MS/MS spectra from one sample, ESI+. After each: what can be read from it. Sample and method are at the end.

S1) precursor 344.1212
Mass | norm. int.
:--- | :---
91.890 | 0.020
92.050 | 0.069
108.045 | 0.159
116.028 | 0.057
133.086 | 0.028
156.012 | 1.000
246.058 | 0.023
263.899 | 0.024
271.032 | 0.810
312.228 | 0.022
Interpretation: Low-mass fragments fit 108.045 C6H6NO+, 92.050 C6H6N+. Retention 259 s.

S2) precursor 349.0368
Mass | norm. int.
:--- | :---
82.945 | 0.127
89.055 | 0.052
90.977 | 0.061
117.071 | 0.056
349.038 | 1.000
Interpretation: Ion formula C12H14KN4O4S+; adduct and structure open. This ion alone may not settle the call. Retention 380 s.

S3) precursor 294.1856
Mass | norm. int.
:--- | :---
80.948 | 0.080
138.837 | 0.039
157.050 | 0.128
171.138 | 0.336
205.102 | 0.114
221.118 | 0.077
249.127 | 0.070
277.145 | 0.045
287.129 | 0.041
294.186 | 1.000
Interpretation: Ion formula probably C20H24NO+. This ion alone may not settle the call. Retention 418 s.

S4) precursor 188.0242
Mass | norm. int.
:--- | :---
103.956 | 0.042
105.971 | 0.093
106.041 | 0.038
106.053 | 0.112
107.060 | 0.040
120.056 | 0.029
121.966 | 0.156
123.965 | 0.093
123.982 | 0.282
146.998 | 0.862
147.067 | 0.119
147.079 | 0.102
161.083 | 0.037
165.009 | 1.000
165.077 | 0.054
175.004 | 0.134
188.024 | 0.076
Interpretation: Probably not a sample metabolite as such: iron adduct ion, FeC5H12N2O2+. A better scan would help confirm this. Confidence 0.79. Retention 784 s.

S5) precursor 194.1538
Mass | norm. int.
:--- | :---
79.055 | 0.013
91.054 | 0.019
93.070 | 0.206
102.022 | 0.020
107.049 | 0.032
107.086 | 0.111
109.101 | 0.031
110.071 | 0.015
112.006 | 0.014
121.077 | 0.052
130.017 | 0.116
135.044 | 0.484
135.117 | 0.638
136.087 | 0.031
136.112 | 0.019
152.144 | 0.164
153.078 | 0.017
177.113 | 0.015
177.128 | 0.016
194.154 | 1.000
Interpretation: C12H20NO+; most likely C12H19NO as [M+H]+. No structure assigned. Confidence 0.75. Retention 785 s.
Assigned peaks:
  194.154 = C12H20NO+ precursor
  152.144 = C10H18N+ (C2H2O lost)
  135.117 = C10H15+ (C2H5NO lost)
  109.101 = C8H13+ (C4H7NO lost)
  107.086 = C8H11+ (C4H9NO lost)
  107.049 = C7H7O+ (C5H13N lost)
  93.070 = C7H9+ (C5H11NO lost)

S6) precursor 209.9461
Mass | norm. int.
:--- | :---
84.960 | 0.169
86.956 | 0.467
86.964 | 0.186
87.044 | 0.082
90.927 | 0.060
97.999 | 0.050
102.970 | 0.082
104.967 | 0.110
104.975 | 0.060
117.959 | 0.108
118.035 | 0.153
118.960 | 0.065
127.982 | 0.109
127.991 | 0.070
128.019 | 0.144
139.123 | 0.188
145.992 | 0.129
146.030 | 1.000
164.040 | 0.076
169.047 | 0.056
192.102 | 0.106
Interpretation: No confident match or formula. Retention 788 s.

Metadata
Instrument: Q Exactive
Study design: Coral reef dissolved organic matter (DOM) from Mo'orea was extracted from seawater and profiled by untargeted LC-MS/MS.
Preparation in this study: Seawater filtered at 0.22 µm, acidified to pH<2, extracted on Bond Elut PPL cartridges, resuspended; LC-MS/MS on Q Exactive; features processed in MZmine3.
This injection: method: Q Exactive LC-MS/MS, PPL extract; run type: pooled QC
Data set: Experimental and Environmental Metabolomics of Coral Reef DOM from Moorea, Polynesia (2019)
